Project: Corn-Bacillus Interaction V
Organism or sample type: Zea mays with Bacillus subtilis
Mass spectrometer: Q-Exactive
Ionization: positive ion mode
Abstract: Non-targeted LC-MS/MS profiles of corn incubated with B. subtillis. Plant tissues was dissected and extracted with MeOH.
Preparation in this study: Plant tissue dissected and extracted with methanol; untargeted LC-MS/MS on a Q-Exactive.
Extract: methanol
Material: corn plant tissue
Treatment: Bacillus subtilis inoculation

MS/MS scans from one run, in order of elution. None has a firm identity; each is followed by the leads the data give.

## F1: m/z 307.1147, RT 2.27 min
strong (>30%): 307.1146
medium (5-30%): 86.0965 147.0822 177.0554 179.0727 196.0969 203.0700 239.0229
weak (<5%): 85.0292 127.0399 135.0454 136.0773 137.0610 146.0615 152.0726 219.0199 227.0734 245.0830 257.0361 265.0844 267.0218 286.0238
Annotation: Small ions: 127.0399 C6H7O3+, 86.0965 C5H12N+, 85.0292 C4H5O2+. Possible markers: 86.0965 (leucine or isoleucine immonium). No confident formula. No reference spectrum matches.

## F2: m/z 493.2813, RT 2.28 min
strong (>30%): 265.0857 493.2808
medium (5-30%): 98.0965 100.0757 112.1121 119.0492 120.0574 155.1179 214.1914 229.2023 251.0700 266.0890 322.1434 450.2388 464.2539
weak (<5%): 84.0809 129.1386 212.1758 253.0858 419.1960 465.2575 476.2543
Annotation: Tentatively O=C1C2c3cc(ccc3OC2c2ccc(O)cc2)C2CC(O)=NCCCN1CCCCNCCCN2 or a related isomer (C28H36N4O4, [M+H]+). Class: 2-arylbenzofuran flavonoids.
Peak formulas, by exact mass: m/z 493.2808 C28H37N4O4+ precursor; m/z 476.2543 C28H34N3O4+; m/z 464.2539 C27H34N3O4+; m/z 450.2388 C26H32N3O4+; m/z 419.1960 C25H27N2O4+; m/z 322.1434 C20H20NO3+; m/z 265.0857 C17H13O3+; m/z 253.0858 C16H13O3+; m/z 251.0700 C16H11O3+; m/z 229.2023 C11H25N4O+; m/z 214.1914 C11H24N3O+; m/z 212.1758 C11H22N3O+; m/z 155.1179 C8H15N2O+; m/z 129.1386 C7H17N2+; m/z 120.0574 C8H8O+•; m/z 119.0492 C8H7O+; m/z 112.1121 C7H14N+; m/z 100.0757 C5H10NO+; m/z 98.0965 C6H12N+; m/z 84.0809 C5H10N+
Possible structures for C28H36N4O4 [M+H]+ (probability): O=C1C2c3cc(ccc3OC2c2ccc(O)cc2)C2CC(O)=NCCCN1CCCCNCCCN2: 0.35; O=C1CC2NCCCNCCCCN(CCCN1)C(=O)C=Cc1ccc(O)c(c1)Oc1ccc2cc1: 0.12; O=C1CC2NCCCNCCCCN(CCCN1)C(=O)C1c3c(cccc32)OC1c1ccc(O)cc1: 0.11; O=C1CC2NCCCCNCCCN(CCCN1)C(=O)C1c3cc2ccc3OC1c1ccc(O)cc1: 0.06; something else: 0.36

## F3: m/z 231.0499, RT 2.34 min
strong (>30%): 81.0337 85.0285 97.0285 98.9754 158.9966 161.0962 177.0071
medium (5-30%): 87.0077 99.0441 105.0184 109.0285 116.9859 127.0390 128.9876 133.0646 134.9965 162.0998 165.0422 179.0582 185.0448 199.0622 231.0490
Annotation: Composition C9H11O7+; not identified further. A better scan would help confirm this. Some main peaks are unassigned, so the spectrum may be mixed.
